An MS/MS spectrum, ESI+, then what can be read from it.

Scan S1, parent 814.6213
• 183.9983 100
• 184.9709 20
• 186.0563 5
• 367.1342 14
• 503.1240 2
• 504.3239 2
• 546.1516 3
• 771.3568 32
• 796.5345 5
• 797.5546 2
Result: Ion formula probably C46H87NO8P+. The selected precursor is its M+2 isotope peak. Observed at 21.4 min.

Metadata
Acquired on: LTQ Velos ETD
Sample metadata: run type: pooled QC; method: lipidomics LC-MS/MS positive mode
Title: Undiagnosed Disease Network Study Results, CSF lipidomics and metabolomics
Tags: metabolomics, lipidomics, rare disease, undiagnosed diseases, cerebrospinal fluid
